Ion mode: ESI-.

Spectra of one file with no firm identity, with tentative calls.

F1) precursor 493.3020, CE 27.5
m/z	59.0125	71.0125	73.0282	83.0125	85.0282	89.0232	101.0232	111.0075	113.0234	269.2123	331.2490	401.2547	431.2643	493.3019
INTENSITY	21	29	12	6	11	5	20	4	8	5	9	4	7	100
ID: Neutral losses: C6H10O5 to 331.2490. Ranked ion formulas (unconfirmed): C25H41N4O6- (score 0.25, explains 95%).

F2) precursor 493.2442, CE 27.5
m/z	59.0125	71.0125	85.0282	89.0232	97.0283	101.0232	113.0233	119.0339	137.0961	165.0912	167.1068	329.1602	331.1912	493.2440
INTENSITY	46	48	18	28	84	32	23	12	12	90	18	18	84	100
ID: Neutral losses: C6H10O5 to 331.1912.

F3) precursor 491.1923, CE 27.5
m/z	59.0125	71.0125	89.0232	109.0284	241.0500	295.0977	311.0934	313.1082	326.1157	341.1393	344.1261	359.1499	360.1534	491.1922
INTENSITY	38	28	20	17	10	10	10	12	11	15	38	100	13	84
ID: Tentatively Schizandriside, COc1cc(C2c3cc(O)c(OC)cc3CC(CO)C2COC2OCC(O)C(O)C2O)ccc1O or a related isomer (C25H32O10, [M-H]-). Estimated probability 0.52.
Fragment ions: 241.0500 C14H9O4- | 295.0977 C18H15O4- | 311.0934 C18H15O5- | 313.1082 C18H17O5- | 326.1157 C19H18O5-• | 341.1393 C20H21O5- | 344.1261 C19H20O6-• | 359.1499 C20H23O6- | 491.1922 C25H31O10- precursor
Candidates for C25H32O10 [M-H]-, with the chance of each: 0.20 Schizandriside, COc1cc(C2c3cc(O)c(OC)cc3CC(CO)C2COC2OCC(O)C(O)C2O)ccc1O | 0.06 Isolariciresinol 9'-O-arabinofuranoside, COc1cc(C2c3cc(O)c(OC)cc3CC(CO)C2COC2OC(CO)C(O)C2O)ccc1O | 0.74 none of these

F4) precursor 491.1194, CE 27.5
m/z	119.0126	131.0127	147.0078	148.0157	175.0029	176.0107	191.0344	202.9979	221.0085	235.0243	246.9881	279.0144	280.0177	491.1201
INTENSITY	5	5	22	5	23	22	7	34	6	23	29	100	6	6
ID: Likely formula C23H24O12 ([M-H]-, ion C23H23O12-). Estimated probability 0.86.
Fragment ions: 191.0344 C10H7O4- | 235.0243 C11H7O6- | 279.0144 C12H7O8- | 491.1201 C23H23O12- precursor

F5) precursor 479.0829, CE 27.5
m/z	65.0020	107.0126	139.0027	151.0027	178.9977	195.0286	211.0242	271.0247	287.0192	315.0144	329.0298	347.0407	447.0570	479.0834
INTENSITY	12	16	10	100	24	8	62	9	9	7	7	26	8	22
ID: Likely formula C21H20O13 ([M-H]-, ion C21H19O13-).

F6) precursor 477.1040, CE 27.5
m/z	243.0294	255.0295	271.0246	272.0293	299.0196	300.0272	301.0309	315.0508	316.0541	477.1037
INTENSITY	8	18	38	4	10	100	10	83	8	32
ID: Tentatively Neochilenin, COc1c(-c2ccc(OC3OC(CO)C(O)C(O)C3O)c(O)c2)oc2cc(O)cc(O)c2c1=O or a related isomer (C22H22O12, [M-H]-). Estimated probability 0.52.
Fragment ions: 243.0294 C13H7O5- | 300.0272 C15H8O7-• | 315.0508 C16H11O7- | 477.1037 C22H21O12- precursor

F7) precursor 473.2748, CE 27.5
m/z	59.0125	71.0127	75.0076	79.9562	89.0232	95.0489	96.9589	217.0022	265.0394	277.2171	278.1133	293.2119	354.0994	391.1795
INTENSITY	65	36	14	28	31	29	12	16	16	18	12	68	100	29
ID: Best ion formula, uncertain: C24H41O9-. This spectrum alone may not be enough to confirm it.

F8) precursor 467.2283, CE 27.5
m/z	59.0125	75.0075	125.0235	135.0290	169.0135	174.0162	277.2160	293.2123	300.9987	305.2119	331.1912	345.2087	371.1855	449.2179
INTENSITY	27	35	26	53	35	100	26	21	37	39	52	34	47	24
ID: Likely formula C24H36O9 ([M-H]-, ion C24H35O9-). Estimated probability 0.81.
Fragment ions: 125.0235 C6H5O3- | 135.0290 C4H7O5- | 169.0135 C7H5O5- | 174.0162 C6H6O6-• | 293.2123 C18H29O3- | 305.2119 C19H29O3- | 331.1912 C20H27O4- | 371.1855 C22H27O5- | 449.2179 C24H33O8-

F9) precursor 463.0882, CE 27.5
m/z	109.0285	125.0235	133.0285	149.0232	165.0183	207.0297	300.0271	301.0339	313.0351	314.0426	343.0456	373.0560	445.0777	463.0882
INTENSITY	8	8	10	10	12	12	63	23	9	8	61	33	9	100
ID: Tentatively O=c1c(O)c(-c2ccc(O)c(O)c2)oc2c(C3OC(CO)C(O)C(O)C3O)c(O)cc(O)c12 or a related isomer (C21H20O12, [M-H]-). Estimated probability 0.50.
Fragment ions: 109.0285 C6H5O2- | 125.0235 C6H5O3- | 133.0285 C8H5O2- | 207.0297 C10H7O5- | 300.0271 C15H8O7-• | 313.0351 C16H9O7- | 314.0426 C16H10O7-• | 343.0456 C17H11O8- | 373.0560 C18H13O9- | 445.0777 C21H17O11- | 463.0882 C21H19O12- precursor

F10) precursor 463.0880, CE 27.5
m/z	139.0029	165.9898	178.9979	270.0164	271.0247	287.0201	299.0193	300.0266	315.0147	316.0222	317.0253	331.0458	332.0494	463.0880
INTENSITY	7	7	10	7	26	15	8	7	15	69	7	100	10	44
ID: Tentatively COc1cc(-c2oc3cc(O)cc(O)c3c(=O)c2OC2OCC(O)C(O)C2O)cc(O)c1O or a related isomer (C21H20O12, [M-H]-). Class: Flavonoids. Estimated probability 0.50.
Fragment ions: 316.0222 C15H8O8-• | 331.0458 C16H11O8- | 463.0880 C21H19O12- precursor

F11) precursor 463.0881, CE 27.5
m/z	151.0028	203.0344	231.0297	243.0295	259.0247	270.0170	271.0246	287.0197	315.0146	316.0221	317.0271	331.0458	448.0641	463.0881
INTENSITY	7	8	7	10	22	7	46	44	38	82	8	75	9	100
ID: Tentatively COc1cc(-c2oc3cc(O)cc(O)c3c(=O)c2OC2OCC(O)C(O)C2O)cc(O)c1O or a related isomer (C21H20O12, [M-H]-). Class: Flavonoids. Estimated probability 0.51.
Fragment ions: 203.0344 C11H7O4- | 231.0297 C12H7O5- | 243.0295 C13H7O5- | 259.0247 C13H7O6- | 316.0221 C15H8O8-• | 331.0458 C16H11O8- | 448.0641 C20H16O12-• | 463.0881 C21H19O12- precursor

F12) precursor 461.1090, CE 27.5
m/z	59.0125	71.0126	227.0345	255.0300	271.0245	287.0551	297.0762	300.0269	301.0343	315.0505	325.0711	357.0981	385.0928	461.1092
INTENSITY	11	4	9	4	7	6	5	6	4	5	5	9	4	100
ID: Likely formula C22H22O11 ([M-H]-, ion C22H21O11-). Estimated probability 0.95.
Fragment ions: 227.0345 C13H7O4- | 297.0762 C17H13O5- | 300.0269 C15H8O7-• | 315.0505 C16H11O7- | 325.0711 C18H13O6- | 357.0981 C19H17O7- | 385.0928 C20H17O8- | 461.1092 C22H21O11- precursor

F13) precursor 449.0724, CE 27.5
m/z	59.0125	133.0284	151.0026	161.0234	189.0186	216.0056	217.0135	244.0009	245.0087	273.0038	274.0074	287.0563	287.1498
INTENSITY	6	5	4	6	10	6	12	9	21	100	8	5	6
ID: Likely formula C20H18O12 ([M-H]-, ion C20H17O12-). Estimated probability 0.80.
Fragment ions: 287.0563 C15H11O6-

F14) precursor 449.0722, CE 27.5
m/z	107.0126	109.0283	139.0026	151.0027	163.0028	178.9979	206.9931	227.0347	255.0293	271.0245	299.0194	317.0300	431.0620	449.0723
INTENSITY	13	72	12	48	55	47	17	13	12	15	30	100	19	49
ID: Likely formula C20H18O12 ([M-H]-, ion C20H17O12-). Class: Flavonoids. Estimated probability 0.86.
Fragment ions: 227.0347 C13H7O4- | 317.0300 C15H9O8- | 431.0620 C20H15O11- | 449.0723 C20H17O12- precursor
Candidates for C20H18O12 [M-H]-, with the chance of each: 0.07 Betmidin, O=c1c(OC2OC(CO)C(O)C2O)c(-c2cc(O)c(O)c(O)c2)oc2cc(O)cc(O)c12 | 0.07 O=c1c(O)c(-c2cc(O)c(O)c(OC3OC(CO)C(O)C3O)c2)oc2cc(O)cc(O)c12 | 0.05 O=c1c(O)c(-c2cc(O)c(O)c(OC3OCC(O)C(O)C3O)c2)oc2cc(O)cc(O)c12 | 0.81 none of these

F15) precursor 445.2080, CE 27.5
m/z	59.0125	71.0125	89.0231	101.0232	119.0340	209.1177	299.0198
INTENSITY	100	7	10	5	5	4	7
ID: Best ion formula, uncertain: C21H33O10-. This spectrum alone may not be enough to confirm it.

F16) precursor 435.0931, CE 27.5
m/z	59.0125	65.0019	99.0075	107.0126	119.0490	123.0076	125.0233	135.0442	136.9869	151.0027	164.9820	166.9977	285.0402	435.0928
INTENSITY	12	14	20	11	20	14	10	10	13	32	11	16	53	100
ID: Likely formula C20H20O11 ([M-H]-, ion C20H19O11-).

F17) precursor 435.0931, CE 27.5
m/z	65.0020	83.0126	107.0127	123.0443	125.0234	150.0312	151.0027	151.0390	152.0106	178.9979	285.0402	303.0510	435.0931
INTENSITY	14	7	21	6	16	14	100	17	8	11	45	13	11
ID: Neutral losses: C5H8O4 to 303.0510. By mass alone: 150.0312 C6H4N3O2-.

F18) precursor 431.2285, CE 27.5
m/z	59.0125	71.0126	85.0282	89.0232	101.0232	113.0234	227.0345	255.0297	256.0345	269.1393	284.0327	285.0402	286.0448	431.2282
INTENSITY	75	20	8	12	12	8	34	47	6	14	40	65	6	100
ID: Best ion formula, uncertain: C21H35O9-. This spectrum alone may not be enough to confirm it.

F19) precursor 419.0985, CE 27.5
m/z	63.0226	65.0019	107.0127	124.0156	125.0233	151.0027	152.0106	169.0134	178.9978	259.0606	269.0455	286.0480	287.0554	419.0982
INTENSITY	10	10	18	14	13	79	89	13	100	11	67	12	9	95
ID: Not annotated.

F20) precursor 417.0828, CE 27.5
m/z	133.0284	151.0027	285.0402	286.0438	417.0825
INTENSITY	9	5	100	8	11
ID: Tentatively O=c1cc(-c2ccc(O)c(OC3OCC(O)C(O)C3O)c2)oc2cc(O)cc(O)c12 or a related isomer (C20H18O10, [M-H]-). Estimated probability 0.51.
Fragment ions: 285.0402 C15H9O6- | 417.0825 C20H17O10- precursor

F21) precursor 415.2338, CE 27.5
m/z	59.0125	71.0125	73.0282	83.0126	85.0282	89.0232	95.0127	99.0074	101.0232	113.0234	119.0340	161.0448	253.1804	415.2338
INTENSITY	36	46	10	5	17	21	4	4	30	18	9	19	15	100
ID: Best ion formula, uncertain: C21H35O8-. This spectrum alone may not be enough to confirm it.

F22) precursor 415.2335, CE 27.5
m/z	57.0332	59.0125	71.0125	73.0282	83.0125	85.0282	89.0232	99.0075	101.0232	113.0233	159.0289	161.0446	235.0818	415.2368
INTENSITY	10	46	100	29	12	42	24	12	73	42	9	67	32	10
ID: Best ion formula, uncertain: C21H35O8-. This spectrum alone may not be enough to confirm it.

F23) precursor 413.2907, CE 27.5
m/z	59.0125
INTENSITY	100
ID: Likely formula C23H42O6 ([M-H]-, ion C23H41O6-).

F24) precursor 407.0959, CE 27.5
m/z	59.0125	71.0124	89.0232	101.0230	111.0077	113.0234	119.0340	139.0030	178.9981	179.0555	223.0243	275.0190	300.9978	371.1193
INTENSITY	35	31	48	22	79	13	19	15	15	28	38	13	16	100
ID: Likely formula C13H24O12 ([M+Cl]-, ion C13H24ClO12-).

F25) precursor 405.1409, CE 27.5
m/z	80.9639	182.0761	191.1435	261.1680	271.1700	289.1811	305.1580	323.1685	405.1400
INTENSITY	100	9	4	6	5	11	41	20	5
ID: Best ion formula, uncertain: C18H29O6S2-.

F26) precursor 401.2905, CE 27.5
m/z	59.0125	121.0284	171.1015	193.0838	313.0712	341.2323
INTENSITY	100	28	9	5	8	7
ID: Best ion formula, uncertain: C22H41O6-.

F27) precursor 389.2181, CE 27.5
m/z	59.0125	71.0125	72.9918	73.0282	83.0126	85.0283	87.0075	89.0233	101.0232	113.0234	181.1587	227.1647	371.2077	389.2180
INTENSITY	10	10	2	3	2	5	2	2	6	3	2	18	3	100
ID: Neutral losses: H2O to 371.2077, C6H10O5 to 227.1647. Ranked ion formulas (unconfirmed): C20H29N4O4- (score 0.41, explains 93%).

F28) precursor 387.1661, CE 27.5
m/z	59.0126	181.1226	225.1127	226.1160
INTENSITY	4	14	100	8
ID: Likely formula C18H28O9 ([M-H]-, ion C18H27O9-). Estimated probability 0.77.
Fragment ions: 181.1226 C11H17O2- | 225.1127 C12H17O4-

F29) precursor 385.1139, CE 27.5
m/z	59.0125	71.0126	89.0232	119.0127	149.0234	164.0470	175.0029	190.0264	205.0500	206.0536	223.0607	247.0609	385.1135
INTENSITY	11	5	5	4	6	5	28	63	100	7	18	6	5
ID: Likely formula C17H22O10 ([M-H]-, ion C17H21O10-). Class: Cinnamic acids and derivatives. Estimated probability 1.00.
Fragment ions: 149.0234 C8H5O3- | 190.0264 C10H6O4-• | 205.0500 C11H9O4- | 223.0607 C11H11O5- | 247.0609 C13H11O5- | 385.1135 C17H21O10- precursor
Candidates for C17H22O10 [M-H]-, with the chance of each: 0.08 Sinapoylhexoside, COc1cc(C=CC(=O)OC2OC(CO)C(O)C(O)C2O)cc(OC)c1O | 0.03 COc1cc(C=CC(=O)OC2C(CO)OC(O)C(O)C2O)cc(OC)c1O | 0.03 COc1cc(C=CC(=O)OC2C(O)OC(CO)C(O)C2O)cc(OC)c1O (in silico) | 0.86 none of these
